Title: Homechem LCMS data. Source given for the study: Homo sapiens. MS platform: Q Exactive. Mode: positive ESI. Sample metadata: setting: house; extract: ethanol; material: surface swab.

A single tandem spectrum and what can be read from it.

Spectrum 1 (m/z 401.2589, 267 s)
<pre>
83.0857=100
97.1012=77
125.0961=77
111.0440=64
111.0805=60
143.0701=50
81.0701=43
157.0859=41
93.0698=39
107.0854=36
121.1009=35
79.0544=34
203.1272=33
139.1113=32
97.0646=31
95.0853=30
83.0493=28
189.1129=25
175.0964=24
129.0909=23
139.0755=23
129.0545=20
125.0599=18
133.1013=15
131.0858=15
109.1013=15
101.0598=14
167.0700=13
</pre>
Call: By mass alone: 157.0859 C8H13O3+, 143.0701 C7H11O3+, 139.0755 C8H11O2+, 133.1013 C10H13+, 131.0858 C10H11+, 129.0909 C7H13O2+, 129.0545 C6H9O3+, 125.0599 C7H9O2+, 121.1009 C9H13+, 111.0805 C7H11O+, 111.0440 C6H7O2+, 109.1013 C8H13+, 107.0854 C8H11+, 101.0598 C5H9O2+, 97.1012 C7H13+, 97.0646 C6H9O+, 95.0853 C7H11+, 93.0698 C7H9+, 83.0857 C6H11+, 83.0493 C5H7O+, 81.0701 C6H9+, 79.0544 C6H7+. No formula scored well. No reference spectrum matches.
